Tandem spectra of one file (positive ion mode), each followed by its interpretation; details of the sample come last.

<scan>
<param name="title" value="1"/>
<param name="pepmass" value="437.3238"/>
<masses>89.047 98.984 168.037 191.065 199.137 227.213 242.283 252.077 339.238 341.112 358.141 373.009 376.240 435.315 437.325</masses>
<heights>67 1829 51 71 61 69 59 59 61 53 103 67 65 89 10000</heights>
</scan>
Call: Best ion formula, uncertain: C24H46NaO5+. This ion alone may not settle the call. Eluted at 7.7 min.

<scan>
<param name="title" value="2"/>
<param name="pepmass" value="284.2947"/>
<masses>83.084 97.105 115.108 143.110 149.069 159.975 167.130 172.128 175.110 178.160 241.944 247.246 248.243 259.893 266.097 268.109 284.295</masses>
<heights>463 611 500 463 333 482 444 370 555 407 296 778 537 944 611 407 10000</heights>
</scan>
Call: Best ion formula, uncertain: C18H38NO+. Eluted at 7.7 min.

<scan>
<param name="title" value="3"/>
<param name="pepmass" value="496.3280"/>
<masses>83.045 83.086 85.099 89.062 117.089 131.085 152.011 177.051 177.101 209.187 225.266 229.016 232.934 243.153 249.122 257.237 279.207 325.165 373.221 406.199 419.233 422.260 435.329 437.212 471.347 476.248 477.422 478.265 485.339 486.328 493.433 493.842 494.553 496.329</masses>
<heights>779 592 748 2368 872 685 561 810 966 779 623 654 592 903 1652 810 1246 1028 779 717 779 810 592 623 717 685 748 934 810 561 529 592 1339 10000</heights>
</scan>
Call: Small ions: 131.085 C10H11+, 83.086 C6H11+. Eluted at 7.7 min.

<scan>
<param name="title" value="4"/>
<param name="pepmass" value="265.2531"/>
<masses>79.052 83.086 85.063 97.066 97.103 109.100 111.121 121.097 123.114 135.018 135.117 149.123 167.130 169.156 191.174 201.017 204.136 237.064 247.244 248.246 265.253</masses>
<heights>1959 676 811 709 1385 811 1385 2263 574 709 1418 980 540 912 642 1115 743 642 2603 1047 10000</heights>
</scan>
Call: The ion is C18H33O+. Eluted at 7.7 min.

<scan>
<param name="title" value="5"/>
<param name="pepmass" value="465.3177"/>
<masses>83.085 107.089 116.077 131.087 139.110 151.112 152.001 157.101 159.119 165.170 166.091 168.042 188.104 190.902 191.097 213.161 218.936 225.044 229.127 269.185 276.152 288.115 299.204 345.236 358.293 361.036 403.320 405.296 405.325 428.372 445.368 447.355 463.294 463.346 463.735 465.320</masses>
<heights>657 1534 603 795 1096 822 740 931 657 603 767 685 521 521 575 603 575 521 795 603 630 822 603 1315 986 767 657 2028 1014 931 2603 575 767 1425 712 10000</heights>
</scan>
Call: Best ion formula, uncertain: C25H46NaO6+. A better scan would help confirm this. Eluted at 7.7 min.

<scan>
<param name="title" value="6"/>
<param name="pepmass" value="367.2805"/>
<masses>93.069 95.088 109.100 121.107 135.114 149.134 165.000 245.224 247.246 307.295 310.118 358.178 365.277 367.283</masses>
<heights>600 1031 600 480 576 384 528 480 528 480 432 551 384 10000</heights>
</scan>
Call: Best ion formula, uncertain: C20H40NaO4+. A better scan would help confirm this. Eluted at 7.7 min.

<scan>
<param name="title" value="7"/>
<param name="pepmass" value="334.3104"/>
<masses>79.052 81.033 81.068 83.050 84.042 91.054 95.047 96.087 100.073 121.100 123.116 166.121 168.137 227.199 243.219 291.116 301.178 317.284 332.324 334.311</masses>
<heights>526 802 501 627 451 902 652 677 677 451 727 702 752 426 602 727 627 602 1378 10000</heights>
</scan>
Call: The ion is C22H40NO+. Eluted at 7.7 min.

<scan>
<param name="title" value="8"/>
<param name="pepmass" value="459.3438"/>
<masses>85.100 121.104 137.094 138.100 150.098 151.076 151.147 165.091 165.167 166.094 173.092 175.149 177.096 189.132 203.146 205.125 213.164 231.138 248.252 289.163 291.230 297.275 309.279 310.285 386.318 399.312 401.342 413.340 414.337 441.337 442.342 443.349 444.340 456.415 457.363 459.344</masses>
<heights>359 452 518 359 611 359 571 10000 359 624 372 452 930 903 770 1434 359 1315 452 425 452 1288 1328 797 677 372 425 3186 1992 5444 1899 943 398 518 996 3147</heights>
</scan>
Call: Best ion formula, uncertain: C29H47O4+. A better scan would help confirm this. Eluted at 7.8 min.
Annotated peaks: 459.344 C29H47O4+ precursor | 441.337 C29H45O3+ (loss of H2O) | 413.340 C28H45O2+ (loss of CH2O2) | 401.342 C27H45O2+ (loss of C2H2O2) | 309.279 C20H37O2+ | 291.230 C19H31O2+ | 231.138 C15H19O2+ | 165.091 C10H13O2+ | 151.147 C11H19+

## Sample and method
Source: Homo sapiens
Acquired on: maXis impact HD
Material: stool (fecal swab)
Method: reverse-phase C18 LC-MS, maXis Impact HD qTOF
Extract: 90% ethanol-water
Title: American Gut Phase 1 - Metabolomics
